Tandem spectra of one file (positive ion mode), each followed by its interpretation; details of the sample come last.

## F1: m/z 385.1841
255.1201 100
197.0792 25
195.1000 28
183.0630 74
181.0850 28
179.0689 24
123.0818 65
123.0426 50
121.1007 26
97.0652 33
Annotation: Ranked ion formulas (unconfirmed): C17H30NaO8+ (96% of fragment height). It comes off at 10.7 min.

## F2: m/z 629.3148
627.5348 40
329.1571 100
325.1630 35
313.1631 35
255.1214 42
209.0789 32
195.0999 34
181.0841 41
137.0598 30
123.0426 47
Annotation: No annotation. It comes off at 10.8 min.

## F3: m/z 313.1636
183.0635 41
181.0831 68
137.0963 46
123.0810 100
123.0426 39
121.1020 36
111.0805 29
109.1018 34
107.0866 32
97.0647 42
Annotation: Small ions: 121.1020 C9H13+, 109.1018 C8H13+, 107.0866 C8H11+. It comes off at 10.8 min.

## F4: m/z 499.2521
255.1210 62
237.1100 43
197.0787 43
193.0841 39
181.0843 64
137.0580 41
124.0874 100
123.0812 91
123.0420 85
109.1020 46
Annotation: Ion formula probably C23H40NaO10+. It comes off at 10.9 min.

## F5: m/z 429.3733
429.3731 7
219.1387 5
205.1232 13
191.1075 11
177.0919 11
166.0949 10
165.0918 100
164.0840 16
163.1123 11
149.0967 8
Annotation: Likely formula C29H48O2 ([M+H]+, ion C29H49O2+). Likely class: Prenol lipids. It comes off at 10.9 min.
Possible structures for C29H48O2 [M+H]+ (probability): C=C(C)CCCC(C)CCCC(C)CCCC1(C)CCc2c(C)c(O)c(C)c(C)c2O1: 30% | C=C(C)C(CCC(C)CCCC(C)C)CCC1(C)CCc2c(C)c(O)c(C)c(C)c2O1: 3% | none of these: 67%

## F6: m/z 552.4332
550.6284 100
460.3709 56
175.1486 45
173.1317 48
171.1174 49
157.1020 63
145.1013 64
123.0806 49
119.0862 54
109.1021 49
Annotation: Small ions: 157.1020 C12H13+, 119.0862 C9H11+, 109.1021 C8H13+. It comes off at 11.0 min.

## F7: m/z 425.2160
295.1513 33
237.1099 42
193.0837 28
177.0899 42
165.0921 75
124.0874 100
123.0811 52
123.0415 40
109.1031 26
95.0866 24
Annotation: Likely formula C20H34O8 ([M+Na]+, ion C20H34NaO8+). A better scan would help confirm this. It comes off at 11.0 min.

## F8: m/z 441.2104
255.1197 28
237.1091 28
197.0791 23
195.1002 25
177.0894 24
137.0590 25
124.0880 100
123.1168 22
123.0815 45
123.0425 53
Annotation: No confident match or formula. It comes off at 11.1 min.

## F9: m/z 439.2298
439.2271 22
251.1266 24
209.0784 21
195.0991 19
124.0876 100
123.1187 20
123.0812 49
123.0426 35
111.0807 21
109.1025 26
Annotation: Ranked ion formulas (unconfirmed): C21H36NaO8+ (95% of fragment height). Small ions: 123.1187 C9H15+, 109.1025 C8H13+. It comes off at 11.1 min.

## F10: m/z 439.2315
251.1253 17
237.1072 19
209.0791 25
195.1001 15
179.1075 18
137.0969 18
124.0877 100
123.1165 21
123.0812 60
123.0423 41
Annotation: Ranked ion formulas (unconfirmed): C21H36NaO8+ (95% of fragment height). It comes off at 11.2 min.

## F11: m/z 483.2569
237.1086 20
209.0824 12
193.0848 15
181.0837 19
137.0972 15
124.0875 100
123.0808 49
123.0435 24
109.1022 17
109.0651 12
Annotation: Small ions: 109.1022 C8H13+. It comes off at 11.2 min.

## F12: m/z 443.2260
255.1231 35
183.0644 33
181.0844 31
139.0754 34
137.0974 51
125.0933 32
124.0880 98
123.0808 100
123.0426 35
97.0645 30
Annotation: Ranked ion formulas (unconfirmed): C20H36NaO9+ (90% of fragment height). It comes off at 11.3 min.

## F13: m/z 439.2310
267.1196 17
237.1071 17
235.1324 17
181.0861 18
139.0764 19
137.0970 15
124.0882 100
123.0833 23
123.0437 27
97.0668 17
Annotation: Unassigned. It comes off at 11.4 min.

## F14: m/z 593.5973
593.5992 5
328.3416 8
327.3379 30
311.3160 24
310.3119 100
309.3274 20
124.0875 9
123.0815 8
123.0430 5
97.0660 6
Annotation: [M+H]+ of C38H76N2O2; probably CCCCCCCCCCCCCCCCCC(=O)NCCNC(=O)CCCCCCCCCCCCCCCCC or a near isomer. Likely class: Fatty Acyls. It comes off at 11.4 min.
Possible structures for C38H76N2O2 [M+H]+ (probability): CCCCCCCCCCCCCCCCCC(=O)NCCNC(=O)CCCCCCCCCCCCCCCCC: 71% | none of these: 29%

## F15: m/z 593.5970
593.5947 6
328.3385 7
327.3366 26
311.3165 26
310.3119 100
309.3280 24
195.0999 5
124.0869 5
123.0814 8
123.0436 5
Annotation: [M+H]+ of C38H76N2O2; probably CCCCCCCCCCCCCCCCCC(=O)NCCNC(=O)CCCCCCCCCCCCCCCCC or a near isomer. Likely class: Fatty Acyls. It comes off at 11.4 min.
Possible structures for C38H76N2O2 [M+H]+ (probability): CCCCCCCCCCCCCCCCCC(=O)NCCNC(=O)CCCCCCCCCCCCCCCCC: 72% | none of these: 28%

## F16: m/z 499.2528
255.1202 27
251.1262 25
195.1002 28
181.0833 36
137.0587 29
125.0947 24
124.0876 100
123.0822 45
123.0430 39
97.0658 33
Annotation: Ion formula probably C23H40NaO10+. It comes off at 11.4 min.

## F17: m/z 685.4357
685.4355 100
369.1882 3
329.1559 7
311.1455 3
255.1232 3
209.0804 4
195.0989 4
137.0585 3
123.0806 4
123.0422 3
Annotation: No confident match or formula. It comes off at 11.5 min.

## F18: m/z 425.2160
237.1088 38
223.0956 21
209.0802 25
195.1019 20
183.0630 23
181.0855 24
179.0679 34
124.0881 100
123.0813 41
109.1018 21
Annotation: Likely formula C20H34O8 ([M+Na]+, ion C20H34NaO8+). A better scan would help confirm this. It comes off at 11.6 min.

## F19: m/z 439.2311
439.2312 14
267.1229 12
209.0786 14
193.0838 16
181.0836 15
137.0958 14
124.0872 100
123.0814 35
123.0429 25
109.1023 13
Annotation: Small ions: 124.0872 C6H10N3+, 109.1023 C8H13+. It comes off at 11.6 min.

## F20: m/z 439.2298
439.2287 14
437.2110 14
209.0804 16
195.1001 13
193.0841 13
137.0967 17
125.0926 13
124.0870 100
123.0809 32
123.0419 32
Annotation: Ion formula probably C21H36NaO8+. This spectrum alone may not be enough to confirm it. It comes off at 11.7 min.

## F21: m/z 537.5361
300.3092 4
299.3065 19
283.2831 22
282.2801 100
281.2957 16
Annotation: [M+H]+ of C34H68N2O2; a weak lead is N-[2-(hexadecanoylamino)ethyl]hexadecanamide, CCCCCCCCCCCCCCCC(=O)NCCNC(=O)CCCCCCCCCCCCCCC or something close to it. Likely class: Fatty Acyls. It comes off at 11.7 min.
Possible structures for C34H68N2O2 [M+H]+ (probability): N-[2-(hexadecanoylamino)ethyl]hexadecanamide, CCCCCCCCCCCCCCCC(=O)NCCNC(=O)CCCCCCCCCCCCCCC: 68% | none of these: 32%

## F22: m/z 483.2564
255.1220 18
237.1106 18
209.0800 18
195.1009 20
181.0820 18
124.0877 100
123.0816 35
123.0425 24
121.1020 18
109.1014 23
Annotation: Small ions: 121.1020 C9H13+, 109.1014 C8H13+. It comes off at 11.8 min.

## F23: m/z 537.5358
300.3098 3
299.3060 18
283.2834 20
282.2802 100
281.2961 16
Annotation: [M+H]+ of C34H68N2O2; a weak lead is N-[2-(hexadecanoylamino)ethyl]hexadecanamide, CCCCCCCCCCCCCCCC(=O)NCCNC(=O)CCCCCCCCCCCCCCC or something close to it. Likely class: Fatty Acyls. It comes off at 11.8 min.
Possible structures for C34H68N2O2 [M+H]+ (probability): N-[2-(hexadecanoylamino)ethyl]hexadecanamide, CCCCCCCCCCCCCCCC(=O)NCCNC(=O)CCCCCCCCCCCCCCC: 68% | none of these: 32%

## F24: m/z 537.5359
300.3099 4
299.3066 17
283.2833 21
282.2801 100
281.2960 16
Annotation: [M+H]+ of C34H68N2O2; a weak lead is N-[2-(hexadecanoylamino)ethyl]hexadecanamide, CCCCCCCCCCCCCCCC(=O)NCCNC(=O)CCCCCCCCCCCCCCC or something close to it. Likely class: Fatty Acyls. It comes off at 11.8 min.
Possible structures for C34H68N2O2 [M+H]+ (probability): N-[2-(hexadecanoylamino)ethyl]hexadecanamide, CCCCCCCCCCCCCCCC(=O)NCCNC(=O)CCCCCCCCCCCCCCC: 68% | none of these: 32%

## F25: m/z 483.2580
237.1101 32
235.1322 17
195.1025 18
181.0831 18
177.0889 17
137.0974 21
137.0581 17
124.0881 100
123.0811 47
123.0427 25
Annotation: No annotation. It comes off at 11.9 min.

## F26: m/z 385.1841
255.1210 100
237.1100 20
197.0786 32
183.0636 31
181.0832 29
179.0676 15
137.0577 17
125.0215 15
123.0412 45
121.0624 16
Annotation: Ion formula probably C17H30NaO8+. It comes off at 12.3 min.

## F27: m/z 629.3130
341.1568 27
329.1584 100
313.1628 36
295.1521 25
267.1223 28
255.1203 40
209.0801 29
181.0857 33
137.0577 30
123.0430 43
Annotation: Ranked ion formulas (unconfirmed): C29H50NaO13+ (100% of fragment height). It comes off at 12.4 min.

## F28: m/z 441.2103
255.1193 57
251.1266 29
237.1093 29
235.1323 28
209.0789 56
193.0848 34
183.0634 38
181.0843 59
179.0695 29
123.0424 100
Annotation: Ion formula probably C20H34NaO9+. A better scan would help confirm this. It comes off at 12.4 min.

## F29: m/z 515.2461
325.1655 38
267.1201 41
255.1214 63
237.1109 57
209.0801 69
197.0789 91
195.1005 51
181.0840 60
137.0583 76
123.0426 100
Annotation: Ion formula probably C21H35N6O9+. This spectrum alone may not be enough to confirm it. It comes off at 12.5 min.

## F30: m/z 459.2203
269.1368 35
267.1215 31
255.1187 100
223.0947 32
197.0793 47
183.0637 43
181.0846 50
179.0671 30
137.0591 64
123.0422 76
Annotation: Reads as magnesium adduct ion (MgC16H38N3O8Cl+). A better scan would help confirm this. It comes off at 12.6 min.

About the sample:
Organism listed for the study: Homo sapiens
Acquired on: maXis
Run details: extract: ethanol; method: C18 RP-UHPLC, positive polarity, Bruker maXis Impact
Title: CIAO C18-LC-MS/MS Positive Polarity
